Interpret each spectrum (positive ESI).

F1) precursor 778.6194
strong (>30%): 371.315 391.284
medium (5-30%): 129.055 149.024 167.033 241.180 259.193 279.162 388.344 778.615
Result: Tentative composition C46H84NO8+. This ion alone may not settle the call. Confidence 0.72. Retention time: 202 s.
Annotated peaks: m/z 129.055 C6H9O3+; m/z 149.024 C8H5O3+; m/z 241.180 C14H25O3+; m/z 371.315 C22H43O4+; m/z 388.344 C22H46NO4+; m/z 391.284 C24H39O4+; m/z 778.615 precursor

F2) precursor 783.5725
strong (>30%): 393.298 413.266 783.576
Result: C46H80NaO8+; most likely C46H80O8 as [M+Na]+. No structure assigned. Confidence 0.73. Retention time: 202 s.
Structure candidates for C46H80O8 [M+Na]+, most likely first: CC(CCC(=O)O)C1CCC2C3C(O)CC4CC(OC(=O)CCCCCCCCCCCCCCCCCCCCC(=O)O)CCC4(C)C3CC(O)C12C (in silico) (0.13); not listed (0.87)
Annotated peaks: m/z 393.298 C22H42NaO4+; m/z 413.266 C24H38NaO4+; m/z 783.576 precursor

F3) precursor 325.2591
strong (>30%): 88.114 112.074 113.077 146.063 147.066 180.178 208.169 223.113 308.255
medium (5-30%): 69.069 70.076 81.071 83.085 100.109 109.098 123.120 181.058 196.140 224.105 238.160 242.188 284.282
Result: Fragments with one fitting formula: 83.085 C6H11+. Retention time: 205 s.

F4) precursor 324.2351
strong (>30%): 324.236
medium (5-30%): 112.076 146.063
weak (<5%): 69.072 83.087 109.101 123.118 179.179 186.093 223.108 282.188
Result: Fragments with one fitting formula: 112.076 C6H10NO+, 109.101 C8H13+, 83.087 C6H11+. Retention time: 208 s.

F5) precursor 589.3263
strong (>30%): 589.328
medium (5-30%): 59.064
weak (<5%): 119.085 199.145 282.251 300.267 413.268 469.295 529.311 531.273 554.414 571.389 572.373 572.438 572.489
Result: Tentative composition C35H45N2O6+. This ion alone may not settle the call. Retention time: 212 s.

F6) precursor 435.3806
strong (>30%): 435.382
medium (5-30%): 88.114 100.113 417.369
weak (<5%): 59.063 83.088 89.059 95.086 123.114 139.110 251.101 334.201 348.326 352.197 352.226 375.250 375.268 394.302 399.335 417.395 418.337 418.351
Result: Tentative composition C26H52NaO3+. This ion alone may not settle the call. Retention time: 225 s.

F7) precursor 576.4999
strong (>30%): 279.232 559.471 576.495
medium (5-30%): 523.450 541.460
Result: Formula candidates: C36H66NO4+, score 0.78. The first would be C36H62O4 as [M+NH4]+. Under C36H66NO4+: assigned ions: 559.471 C36H63O4+, 541.460 C36H61O3+, 523.450 C36H59O2+, 279.232 C18H31O2+. Retention time: 227 s.

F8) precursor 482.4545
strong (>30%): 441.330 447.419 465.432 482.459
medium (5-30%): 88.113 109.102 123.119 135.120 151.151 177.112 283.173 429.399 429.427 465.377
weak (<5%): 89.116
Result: C30H60NO3+; most likely C30H56O3 as [M+NH4]+. No structure assigned. Confidence 0.80. Retention time: 239 s.
Structure candidates for C30H56O3 [M+NH4]+, most likely first: 4-hydroxy-5-methyl-3-[(Z)-pentacos-16-enyl]oxolan-2-one, CCCCCCCCC=CCCCCCCCCCCCCCCCC1C(=O)OC(C)C1O (0.18); O=C1CCCCCCCCCCCCCCCCCCCCCCCCC(=O)OCCCC1 (in silico) (0.07); 3-hexacosyloxolane-2,5-dione, CCCCCCCCCCCCCCCCCCCCCCCCCCC1CC(=O)OC1=O (0.04); not listed (0.71)
Annotated peaks: m/z 109.102 C8H13+; m/z 447.419 C30H55O2+ (loss of H2O + NH3); m/z 465.432 C30H57O3+ (loss of NH3); m/z 482.459 precursor

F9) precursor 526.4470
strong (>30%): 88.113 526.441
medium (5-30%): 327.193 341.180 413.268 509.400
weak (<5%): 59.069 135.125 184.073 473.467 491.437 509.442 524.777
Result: Fragments with one fitting formula: 88.113 C5H14N+. Formula candidates: C31H60NO5+, score 0.09. Retention time: 240 s.

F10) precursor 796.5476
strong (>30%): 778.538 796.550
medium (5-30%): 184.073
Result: C44H79NO9P+; most likely C44H78NO9P as [M+H]+. No structure assigned. Likely class: Glycerophospholipids. Confidence 0.82. Retention time: 241 s.
Annotated peaks: m/z 184.073 C5H15NO4P+; m/z 778.538 C44H77NO8P+ (loss of H2O); m/z 796.550 precursor

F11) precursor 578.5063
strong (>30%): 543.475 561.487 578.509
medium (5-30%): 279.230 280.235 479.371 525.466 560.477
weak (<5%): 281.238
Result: Tentative composition C36H66NO4+. The selected precursor is its M+2 isotope peak. Retention time: 244 s.

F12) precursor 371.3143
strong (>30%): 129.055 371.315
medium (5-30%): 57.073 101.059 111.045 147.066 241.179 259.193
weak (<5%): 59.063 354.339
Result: Composition C22H43O4+; not identified further. A better scan would help confirm this. Confidence 0.90. Retention time: 249 s.
Annotated peaks: m/z 101.059 C5H9O2+; m/z 111.045 C6H7O2+; m/z 129.055 C6H9O3+; m/z 147.066 C6H11O4+; m/z 371.315 precursor

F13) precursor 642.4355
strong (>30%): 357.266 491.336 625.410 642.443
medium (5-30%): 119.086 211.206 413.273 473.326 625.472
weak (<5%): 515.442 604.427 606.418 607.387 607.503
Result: Mass differences fit NH3 to 625.410. Formula candidates: C38H60NO7+, score 0.87. Under C38H60NO7+: main product ions: 625.410 C38H57O7+, 606.418 C38H56NO5+, 491.336 C29H47O6+, 473.326 C29H45O5+, 211.206 C14H27O+, 119.086 C9H11+. Retention time: 257 s.

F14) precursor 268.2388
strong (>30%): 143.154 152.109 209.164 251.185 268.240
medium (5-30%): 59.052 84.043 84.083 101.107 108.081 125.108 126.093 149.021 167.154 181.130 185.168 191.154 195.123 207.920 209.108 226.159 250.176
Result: Fragments with one fitting formula: 125.108 C7H13N2+, 108.081 C7H10N+, 101.107 C5H13N2+. Retention time: 262 s.

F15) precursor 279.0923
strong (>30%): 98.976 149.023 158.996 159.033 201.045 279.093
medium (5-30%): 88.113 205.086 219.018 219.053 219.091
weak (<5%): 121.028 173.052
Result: Composition C18H16OP+; not identified further. Much of the strong signal is not assigned to this ion. Retention time: 262 s.

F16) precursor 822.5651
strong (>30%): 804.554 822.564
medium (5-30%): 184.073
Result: Probably PC 38:6;O, C46H80NO9P, as [M+H]+. Confidence 0.83. Retention time: 264 s.
Annotated peaks: m/z 184.073 C9H12O4+•; m/z 804.554 C46H79NO8P+ (loss of H2O); m/z 822.564 precursor

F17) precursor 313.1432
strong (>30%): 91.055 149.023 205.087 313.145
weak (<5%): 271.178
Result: [M+H]+ of C19H20O4; probably Benzyl butyl phthalate, CCCCOC(=O)c1ccccc1C(=O)OCc1ccccc1 or a near isomer. Likely class: Benzene and substituted derivatives. Confidence 0.81. Retention time: 264 s.
Structure candidates for C19H20O4 [M+H]+, most likely first: Benzyl butyl phthalate, CCCCOC(=O)c1ccccc1C(=O)OCc1ccccc1 (0.45); not listed (0.55)
Annotated peaks: m/z 91.055 C7H7+; m/z 149.023 C8H5O3+; m/z 205.087 C12H13O3+; m/z 313.145 precursor

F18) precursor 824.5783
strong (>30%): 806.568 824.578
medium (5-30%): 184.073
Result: A weak lead: PC O-38:6;O2, C46H82NO9P, [M+H]+. Confidence 0.53. Retention time: 271 s.
Annotated peaks: m/z 184.073 C5H15NO4P+; m/z 806.568 C46H81NO8P+ (loss of H2O); m/z 824.578 precursor

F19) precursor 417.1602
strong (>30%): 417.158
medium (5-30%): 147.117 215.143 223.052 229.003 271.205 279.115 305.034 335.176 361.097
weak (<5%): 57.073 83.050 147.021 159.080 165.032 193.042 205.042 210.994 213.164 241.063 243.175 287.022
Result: C19H31O6P2+; most likely C19H30O6P2 as [M+H]+. No structure assigned. Confidence 0.87. Retention time: 274 s.
Structure candidates for C19H30O6P2 [M+H]+, most likely first: CC(C)(C)c1ccc(OP2OCC3(COP(O)OC3)CO2)c(C(C)(C)C)c1 (0.49); not listed (0.51)
Annotated peaks: m/z 147.021 C5H8O3P+; m/z 147.117 C11H15+; m/z 159.080 C11H11O+; m/z 210.994 C5H9O5P2+; m/z 213.164 C16H21+; m/z 215.143 C15H19O+; m/z 223.052 C11H12O3P+; m/z 229.003 C5H11O6P2+; m/z 243.175 C17H23O+; m/z 279.115 C15H20O3P+; m/z 287.022 C11H13O5P2+; m/z 305.034 C11H15O6P2+; m/z 335.176 C19H28O3P+ (loss of H3O3P); m/z 361.097 C15H23O6P2+ (loss of C4H8); m/z 417.158 precursor

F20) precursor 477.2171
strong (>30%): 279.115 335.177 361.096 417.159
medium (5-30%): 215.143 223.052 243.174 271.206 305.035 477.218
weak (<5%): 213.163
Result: Formula candidates: C31H29N2O3+, score 0.40. Retention time: 275 s.

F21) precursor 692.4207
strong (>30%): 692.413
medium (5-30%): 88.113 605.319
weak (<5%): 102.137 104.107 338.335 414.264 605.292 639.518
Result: Fragments with one fitting formula: 104.107 C5H14NO+, 88.113 C5H14N+. Retention time: 276 s.

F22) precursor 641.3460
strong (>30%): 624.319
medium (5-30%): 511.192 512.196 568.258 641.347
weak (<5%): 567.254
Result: Mass differences fit NH3 to 624.319. Retention time: 282 s.

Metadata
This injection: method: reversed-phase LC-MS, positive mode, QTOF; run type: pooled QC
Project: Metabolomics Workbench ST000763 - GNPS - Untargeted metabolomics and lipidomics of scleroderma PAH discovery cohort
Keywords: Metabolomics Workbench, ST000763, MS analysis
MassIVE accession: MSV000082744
